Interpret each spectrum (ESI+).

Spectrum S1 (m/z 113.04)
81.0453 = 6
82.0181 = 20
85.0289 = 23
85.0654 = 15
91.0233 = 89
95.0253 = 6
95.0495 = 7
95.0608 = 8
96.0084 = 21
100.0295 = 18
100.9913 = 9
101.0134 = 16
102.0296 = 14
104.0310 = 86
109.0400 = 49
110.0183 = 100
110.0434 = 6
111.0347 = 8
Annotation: Unassigned. Retention 0.8 min.

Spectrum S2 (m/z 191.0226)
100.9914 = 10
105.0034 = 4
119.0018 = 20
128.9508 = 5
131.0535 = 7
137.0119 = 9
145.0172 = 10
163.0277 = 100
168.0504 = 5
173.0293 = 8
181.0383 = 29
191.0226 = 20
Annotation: Likely calcium adduct ion: CaC5H11O5+. Retention 0.7 min.

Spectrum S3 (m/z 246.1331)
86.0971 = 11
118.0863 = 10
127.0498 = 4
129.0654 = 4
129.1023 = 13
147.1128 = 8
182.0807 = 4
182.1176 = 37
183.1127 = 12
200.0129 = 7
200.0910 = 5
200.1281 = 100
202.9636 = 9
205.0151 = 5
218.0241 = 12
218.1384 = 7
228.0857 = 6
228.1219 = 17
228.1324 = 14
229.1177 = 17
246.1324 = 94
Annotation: By mass alone: 118.0863 C5H12NO2+, 86.0971 C5H12N+. Retention 0.8 min.

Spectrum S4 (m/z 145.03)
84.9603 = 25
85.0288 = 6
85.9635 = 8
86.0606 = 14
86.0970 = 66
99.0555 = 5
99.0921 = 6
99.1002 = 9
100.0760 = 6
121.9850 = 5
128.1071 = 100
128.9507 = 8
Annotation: By mass alone: 99.0555 C4H7N2O+. Retention 0.6 min.

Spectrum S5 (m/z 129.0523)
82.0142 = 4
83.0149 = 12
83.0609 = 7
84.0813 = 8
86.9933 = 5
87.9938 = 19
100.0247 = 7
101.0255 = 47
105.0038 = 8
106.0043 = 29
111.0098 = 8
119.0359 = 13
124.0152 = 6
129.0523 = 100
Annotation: By mass alone: 83.0609 C4H7N2+. Retention 0.6 min.

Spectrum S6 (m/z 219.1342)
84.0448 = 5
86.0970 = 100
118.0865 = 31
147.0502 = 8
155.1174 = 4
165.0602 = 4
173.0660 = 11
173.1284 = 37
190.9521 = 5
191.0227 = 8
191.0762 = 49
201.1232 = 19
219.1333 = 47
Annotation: By mass alone: 118.0865 C5H12NO2+, 86.0970 C5H12N+, 84.0448 C4H6NO+. Possible markers: 86.0970 (leucine or isoleucine immonium). Retention 0.7 min.

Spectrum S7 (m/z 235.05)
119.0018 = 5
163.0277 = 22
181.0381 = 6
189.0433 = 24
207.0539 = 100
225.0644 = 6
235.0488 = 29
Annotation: Likely metal adduct ion. Retention 0.7 min.

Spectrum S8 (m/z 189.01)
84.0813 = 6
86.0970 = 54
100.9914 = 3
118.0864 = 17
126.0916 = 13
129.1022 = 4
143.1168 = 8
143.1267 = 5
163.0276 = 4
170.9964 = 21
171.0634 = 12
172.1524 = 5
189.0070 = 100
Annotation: No confident match or formula. Retention 0.9 min.

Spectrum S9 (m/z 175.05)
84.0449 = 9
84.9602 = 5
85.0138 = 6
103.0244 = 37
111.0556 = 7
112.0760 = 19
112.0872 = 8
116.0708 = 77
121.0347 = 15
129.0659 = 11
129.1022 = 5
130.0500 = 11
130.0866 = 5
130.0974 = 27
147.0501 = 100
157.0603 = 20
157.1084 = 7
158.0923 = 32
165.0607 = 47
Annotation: By mass alone: 112.0760 C6H10NO+, 111.0556 C5H7N2O+, 84.0449 C4H6NO+. Retention 0.7 min.

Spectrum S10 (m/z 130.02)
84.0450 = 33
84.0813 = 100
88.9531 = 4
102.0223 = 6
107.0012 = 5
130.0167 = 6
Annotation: By mass alone: 84.0450 C4H6NO+. Possible markers: 84.0450 (glutamate or glutamine fragment). Retention 0.6 min.

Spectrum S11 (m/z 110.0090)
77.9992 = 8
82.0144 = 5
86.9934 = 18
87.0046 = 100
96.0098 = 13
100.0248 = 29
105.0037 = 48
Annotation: Likely magnesium adduct ion: MgC3H4NO2+. Retention 0.9 min.

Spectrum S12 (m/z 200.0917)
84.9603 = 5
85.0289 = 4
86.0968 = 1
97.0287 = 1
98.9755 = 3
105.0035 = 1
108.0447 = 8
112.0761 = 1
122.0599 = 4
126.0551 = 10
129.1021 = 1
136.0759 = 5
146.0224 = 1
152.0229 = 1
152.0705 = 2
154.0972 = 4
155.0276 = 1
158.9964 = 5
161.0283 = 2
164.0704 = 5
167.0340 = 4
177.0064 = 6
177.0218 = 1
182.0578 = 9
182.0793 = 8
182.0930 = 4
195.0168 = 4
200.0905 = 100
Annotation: By mass alone: 154.0972 C7H12N3O+, 112.0761 C6H10NO+, 108.0447 C6H6NO+, 97.0287 C5H5O2+, 86.0968 C5H12N+, 85.0289 C4H5O2+. Retention 0.6 min.

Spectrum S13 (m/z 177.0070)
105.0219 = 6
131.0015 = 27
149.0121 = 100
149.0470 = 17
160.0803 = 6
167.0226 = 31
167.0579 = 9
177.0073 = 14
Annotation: Likely metal adduct ion. Retention 0.6 min.

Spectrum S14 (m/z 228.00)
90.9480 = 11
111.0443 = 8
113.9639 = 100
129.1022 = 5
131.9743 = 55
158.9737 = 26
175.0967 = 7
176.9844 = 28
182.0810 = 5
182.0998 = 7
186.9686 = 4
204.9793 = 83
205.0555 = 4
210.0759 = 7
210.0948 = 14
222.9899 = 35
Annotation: Likely inorganic or metal-containing ion. Retention 0.9 min.

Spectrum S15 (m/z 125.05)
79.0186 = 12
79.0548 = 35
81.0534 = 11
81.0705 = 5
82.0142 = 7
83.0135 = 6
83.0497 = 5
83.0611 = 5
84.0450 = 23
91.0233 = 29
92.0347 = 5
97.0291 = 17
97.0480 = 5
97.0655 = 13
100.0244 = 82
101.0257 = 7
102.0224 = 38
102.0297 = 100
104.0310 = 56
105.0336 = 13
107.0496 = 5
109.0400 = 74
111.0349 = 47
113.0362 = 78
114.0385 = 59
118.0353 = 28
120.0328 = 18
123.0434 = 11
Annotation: Unknown. Retention 0.8 min.

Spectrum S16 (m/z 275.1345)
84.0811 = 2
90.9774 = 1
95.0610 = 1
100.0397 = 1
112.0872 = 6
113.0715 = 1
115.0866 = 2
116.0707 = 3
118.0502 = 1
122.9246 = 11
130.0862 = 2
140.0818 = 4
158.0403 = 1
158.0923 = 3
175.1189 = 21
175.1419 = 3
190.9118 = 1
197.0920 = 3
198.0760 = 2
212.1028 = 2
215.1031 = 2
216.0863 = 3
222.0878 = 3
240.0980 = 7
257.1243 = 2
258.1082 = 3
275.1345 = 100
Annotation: By mass alone: 158.0923 C6H12N3O2+, 116.0707 C5H10NO2+, 115.0866 C5H11N2O+, 84.0811 C5H10N+. Retention 0.5 min.

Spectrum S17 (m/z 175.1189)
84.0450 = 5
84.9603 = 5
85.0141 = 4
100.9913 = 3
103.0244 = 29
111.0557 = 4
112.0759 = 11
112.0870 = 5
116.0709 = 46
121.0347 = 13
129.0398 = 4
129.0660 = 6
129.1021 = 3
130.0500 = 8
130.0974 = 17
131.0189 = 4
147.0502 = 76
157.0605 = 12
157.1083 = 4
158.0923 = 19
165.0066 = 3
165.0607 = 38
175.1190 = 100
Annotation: By mass alone: 116.0709 C5H10NO2+, 84.0450 C4H6NO+. Retention 0.7 min.

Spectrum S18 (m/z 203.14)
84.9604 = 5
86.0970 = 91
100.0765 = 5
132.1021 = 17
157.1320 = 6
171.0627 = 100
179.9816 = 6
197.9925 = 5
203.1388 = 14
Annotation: By mass alone: 100.0765 C5H10NO+, 86.0970 C5H12N+. Possible markers: 86.0970 (leucine or isoleucine immonium). Retention 0.9 min.

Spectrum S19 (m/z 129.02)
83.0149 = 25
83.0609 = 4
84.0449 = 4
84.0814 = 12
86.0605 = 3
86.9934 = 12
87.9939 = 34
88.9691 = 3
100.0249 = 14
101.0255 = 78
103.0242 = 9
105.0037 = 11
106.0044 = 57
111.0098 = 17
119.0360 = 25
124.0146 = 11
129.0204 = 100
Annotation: Unassigned. Retention 0.7 min.

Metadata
Organism: Homo sapiens
MS platform: Q Exactive
Study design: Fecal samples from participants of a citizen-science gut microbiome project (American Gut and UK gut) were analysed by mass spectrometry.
Run details: material: feces; method: Q Exactive
Study: AMG SeedGrant
